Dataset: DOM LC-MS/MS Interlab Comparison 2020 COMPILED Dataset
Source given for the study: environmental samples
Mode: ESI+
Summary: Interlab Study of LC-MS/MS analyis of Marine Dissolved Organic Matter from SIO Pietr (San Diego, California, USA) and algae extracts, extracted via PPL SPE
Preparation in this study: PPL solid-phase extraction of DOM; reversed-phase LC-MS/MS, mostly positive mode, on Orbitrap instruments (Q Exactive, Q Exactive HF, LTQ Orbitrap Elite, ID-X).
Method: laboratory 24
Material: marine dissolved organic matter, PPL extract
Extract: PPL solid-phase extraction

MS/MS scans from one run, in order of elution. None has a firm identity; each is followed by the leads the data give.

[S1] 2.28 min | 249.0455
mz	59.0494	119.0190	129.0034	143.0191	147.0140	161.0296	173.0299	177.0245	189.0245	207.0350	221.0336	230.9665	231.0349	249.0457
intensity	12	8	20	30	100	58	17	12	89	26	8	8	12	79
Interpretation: Losses from the precursor: H2O to 231.0349, C2H2O to 207.0350, C2H4O2 to 189.0245. Candidate ion formulas, none certain: C9H14ClN2O2S+ (score 0.21, explains 58%); C8H14N2O3PS+ (score 0.17, explains 69%). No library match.

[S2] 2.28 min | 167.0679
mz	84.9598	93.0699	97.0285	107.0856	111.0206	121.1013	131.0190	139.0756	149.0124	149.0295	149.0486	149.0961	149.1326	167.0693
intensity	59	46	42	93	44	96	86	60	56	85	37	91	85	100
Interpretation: By mass alone: 97.0285 C5H5O2+. No formula scored well. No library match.

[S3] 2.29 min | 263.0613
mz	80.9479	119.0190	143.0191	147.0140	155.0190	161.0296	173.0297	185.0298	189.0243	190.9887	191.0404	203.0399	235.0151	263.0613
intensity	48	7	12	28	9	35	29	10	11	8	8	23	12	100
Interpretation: Losses from the precursor: C2H4O2 to 203.0399. No formula scored well. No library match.

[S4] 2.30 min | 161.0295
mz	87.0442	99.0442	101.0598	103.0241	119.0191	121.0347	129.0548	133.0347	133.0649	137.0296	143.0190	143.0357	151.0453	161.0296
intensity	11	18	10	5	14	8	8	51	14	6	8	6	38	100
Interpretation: Losses from the precursor: H2O to 143.0190, CO to 133.0347, C2H2O to 119.0191. No formula scored well. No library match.

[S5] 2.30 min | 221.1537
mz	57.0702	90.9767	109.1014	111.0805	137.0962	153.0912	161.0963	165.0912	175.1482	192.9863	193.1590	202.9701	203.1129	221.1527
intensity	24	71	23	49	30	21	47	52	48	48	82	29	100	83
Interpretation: Composition C14H21O2+; not identified further.
Candidates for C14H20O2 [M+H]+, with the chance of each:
3,5-Di-tert-butyl-o-benzoquinone, CC(C)(C)C1=CC(=O)C(=O)C(C(C)(C)C)=C1: 0.18
CC(C)=CCCC1=CCC2COC(=O)C2C1: 0.03
4,5-ditert-butylcyclohexa-3,5-diene-1,2-dione, CC(C)(C)C1=CC(=O)C(=O)C=C1C(C)(C)C: 0.03
other: 0.76
Peak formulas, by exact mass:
57.0702: C4H9+
109.1014: C8H13+
111.0805: C7H11O+
137.0962: C9H13O+ (loss of C5H8O)
153.0912: C9H13O2+ (loss of C5H8)
161.0963: C11H13O+ (loss of C3H8O)
165.0912: C10H13O2+ (loss of C4H8)
175.1482: C13H19+ (loss of CH2O2)
193.1590: C13H21O+ (loss of CO)
221.1527: C14H21O2+ precursor

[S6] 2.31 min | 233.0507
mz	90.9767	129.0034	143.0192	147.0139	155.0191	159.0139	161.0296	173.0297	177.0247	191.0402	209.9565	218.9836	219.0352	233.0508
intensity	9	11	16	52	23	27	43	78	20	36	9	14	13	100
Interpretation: Losses from the precursor: C2H2O to 191.0402, C2H4O2 to 173.0297. Candidate ion formulas, none certain: C8H14N2O2PS+ (score 0.09, explains 61%). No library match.

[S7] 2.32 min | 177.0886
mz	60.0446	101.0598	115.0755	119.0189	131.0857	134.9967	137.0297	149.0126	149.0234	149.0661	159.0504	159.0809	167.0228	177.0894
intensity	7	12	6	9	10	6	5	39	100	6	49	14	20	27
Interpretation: Composition C9H14NaO2+; not identified further. Another ion of the same compound would help confirm this. Much of the strong signal is not assigned to this ion.

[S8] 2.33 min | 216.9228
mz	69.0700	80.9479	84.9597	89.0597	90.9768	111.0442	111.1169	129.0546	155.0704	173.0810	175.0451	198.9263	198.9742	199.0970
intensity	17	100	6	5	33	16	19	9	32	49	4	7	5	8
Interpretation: Probably not a sample metabolite as such: salt cluster ion, C2H2O4ClNa4+.

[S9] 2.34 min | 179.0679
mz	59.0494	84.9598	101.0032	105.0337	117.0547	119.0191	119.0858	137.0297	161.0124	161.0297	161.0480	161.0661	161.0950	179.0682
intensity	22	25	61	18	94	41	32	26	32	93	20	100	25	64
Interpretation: By mass alone: 117.0547 C5H9O3+, 59.0494 C3H7O+. No formula scored well. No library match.

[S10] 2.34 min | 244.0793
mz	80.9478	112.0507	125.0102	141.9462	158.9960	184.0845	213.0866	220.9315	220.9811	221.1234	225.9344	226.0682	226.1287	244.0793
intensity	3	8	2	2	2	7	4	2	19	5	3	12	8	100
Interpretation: Tentative composition C8H15NNaO6+. Another ion of the same compound would help confirm this.

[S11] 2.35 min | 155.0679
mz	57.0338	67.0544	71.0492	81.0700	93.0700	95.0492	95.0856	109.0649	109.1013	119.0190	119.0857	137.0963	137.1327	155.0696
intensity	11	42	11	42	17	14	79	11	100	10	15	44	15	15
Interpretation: Tentative composition C6H12NaO3+. Much of the strong signal is not assigned to this ion.

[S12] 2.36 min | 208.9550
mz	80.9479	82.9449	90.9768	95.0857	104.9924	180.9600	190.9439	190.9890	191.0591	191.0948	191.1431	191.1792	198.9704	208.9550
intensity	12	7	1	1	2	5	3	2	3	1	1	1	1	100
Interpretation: Losses from the precursor: H2O to 190.9439, CO to 180.9600. No formula scored well. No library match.

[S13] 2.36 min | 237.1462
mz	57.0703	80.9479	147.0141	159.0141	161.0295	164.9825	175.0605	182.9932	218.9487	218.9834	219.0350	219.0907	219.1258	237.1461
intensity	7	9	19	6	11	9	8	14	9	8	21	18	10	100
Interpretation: Tentative composition C12H22NaO3+. Another ion of the same compound would help confirm this.

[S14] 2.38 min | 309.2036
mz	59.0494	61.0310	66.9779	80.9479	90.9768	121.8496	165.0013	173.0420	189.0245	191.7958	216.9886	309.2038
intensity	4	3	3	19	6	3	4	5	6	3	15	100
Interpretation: Composition C16H30NaO4+; not identified further. Another ion of the same compound would help confirm this.

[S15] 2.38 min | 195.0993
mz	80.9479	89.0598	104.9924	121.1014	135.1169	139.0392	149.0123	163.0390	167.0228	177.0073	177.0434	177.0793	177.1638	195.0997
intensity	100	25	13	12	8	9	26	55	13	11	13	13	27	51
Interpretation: By mass alone: 89.0598 C4H9O2+. Possible markers: 89.0598 (polyethylene glycol unit). No formula scored well. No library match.

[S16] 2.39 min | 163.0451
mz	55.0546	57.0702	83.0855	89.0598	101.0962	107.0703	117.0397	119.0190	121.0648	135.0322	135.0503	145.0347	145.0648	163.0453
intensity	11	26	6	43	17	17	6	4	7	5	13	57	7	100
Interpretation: Losses from the precursor: H2O to 145.0347, CO to 135.0503, CH2O2 to 117.0397. No formula scored well. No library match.

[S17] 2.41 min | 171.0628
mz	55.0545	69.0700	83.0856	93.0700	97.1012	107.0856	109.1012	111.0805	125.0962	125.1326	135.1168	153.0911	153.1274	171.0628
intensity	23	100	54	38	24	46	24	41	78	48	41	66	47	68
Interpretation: Ion C6H12NaO4+, likely [M+Na]+ of C6H12O4; structure open.

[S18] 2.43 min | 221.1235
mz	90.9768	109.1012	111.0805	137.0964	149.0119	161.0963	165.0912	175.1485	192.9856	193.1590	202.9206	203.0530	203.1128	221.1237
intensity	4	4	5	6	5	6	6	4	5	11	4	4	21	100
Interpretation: Losses from the precursor: H2O to 203.1128. No formula scored well. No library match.

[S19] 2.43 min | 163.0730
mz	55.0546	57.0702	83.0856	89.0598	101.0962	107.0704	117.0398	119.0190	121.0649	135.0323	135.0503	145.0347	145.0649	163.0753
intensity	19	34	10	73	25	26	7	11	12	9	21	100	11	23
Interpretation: Tentative composition C10H11O2+.

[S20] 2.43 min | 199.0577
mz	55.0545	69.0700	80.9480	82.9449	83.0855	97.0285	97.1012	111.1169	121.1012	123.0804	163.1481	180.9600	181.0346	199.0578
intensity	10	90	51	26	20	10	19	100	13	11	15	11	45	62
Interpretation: Tentative composition C7H12NaO5+.

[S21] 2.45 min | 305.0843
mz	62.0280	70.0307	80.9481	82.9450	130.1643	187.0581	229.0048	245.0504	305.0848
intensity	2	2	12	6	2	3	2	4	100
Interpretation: Composition C10H18NaO9+; not identified further. This scan alone may not settle the call.

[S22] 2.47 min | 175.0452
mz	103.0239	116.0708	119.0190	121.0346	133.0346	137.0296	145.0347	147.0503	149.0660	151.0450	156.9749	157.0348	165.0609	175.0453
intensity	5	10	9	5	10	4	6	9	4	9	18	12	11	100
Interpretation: Losses from the precursor: H2O to 157.0348, CO to 147.0503, CH2O to 145.0347, C2H2O to 133.0346. No formula scored well. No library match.

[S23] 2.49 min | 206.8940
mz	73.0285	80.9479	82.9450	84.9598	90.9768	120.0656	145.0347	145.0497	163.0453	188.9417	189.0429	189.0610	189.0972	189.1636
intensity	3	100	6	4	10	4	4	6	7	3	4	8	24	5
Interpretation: Probably not a sample metabolite as such: salt cluster ion, CHO2Cl2Na4+.

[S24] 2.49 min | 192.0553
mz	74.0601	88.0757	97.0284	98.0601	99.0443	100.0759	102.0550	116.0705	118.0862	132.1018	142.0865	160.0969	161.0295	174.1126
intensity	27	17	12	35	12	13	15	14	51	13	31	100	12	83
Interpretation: By mass alone: 118.0862 C5H12NO2+, 116.0705 C5H10NO2+, 102.0550 C4H8NO2+, 100.0759 C5H10NO+, 99.0443 C5H7O2+, 98.0601 C5H8NO+, 97.0284 C5H5O2+, 88.0757 C4H10NO+, 74.0601 C3H8NO+. No formula scored well. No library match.

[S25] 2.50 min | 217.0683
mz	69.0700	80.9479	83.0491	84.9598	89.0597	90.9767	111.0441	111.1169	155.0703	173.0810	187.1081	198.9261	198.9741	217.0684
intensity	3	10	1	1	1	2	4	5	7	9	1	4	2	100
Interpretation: Tentative composition C7H14NaO6+. Another ion of the same compound would help confirm this.

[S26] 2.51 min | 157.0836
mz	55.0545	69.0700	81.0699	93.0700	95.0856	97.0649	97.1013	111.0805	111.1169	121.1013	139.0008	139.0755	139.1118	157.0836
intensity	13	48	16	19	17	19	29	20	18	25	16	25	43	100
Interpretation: Ion C6H14NaO3+, likely [M+Na]+ of C6H14O3; structure open.

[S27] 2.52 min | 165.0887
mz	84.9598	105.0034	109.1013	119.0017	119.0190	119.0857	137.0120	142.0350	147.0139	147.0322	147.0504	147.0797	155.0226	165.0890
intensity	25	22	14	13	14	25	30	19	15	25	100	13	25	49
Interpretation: By mass alone: 109.1013 C8H13+. No formula scored well. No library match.

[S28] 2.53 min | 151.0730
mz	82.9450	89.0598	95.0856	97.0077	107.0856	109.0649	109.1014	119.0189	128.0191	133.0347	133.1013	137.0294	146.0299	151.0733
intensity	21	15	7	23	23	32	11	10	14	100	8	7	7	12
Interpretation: By mass alone: 109.0649 C7H9O+, 95.0856 C7H11+, 89.0598 C4H9O2+. Possible markers: 89.0598 (polyethylene glycol unit). No formula scored well. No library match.

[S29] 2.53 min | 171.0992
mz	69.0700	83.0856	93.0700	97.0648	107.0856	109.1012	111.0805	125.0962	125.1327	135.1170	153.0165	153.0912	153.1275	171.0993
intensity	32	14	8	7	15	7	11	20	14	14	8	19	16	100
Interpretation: By mass alone: 97.0648 C6H9O+. No formula scored well. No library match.
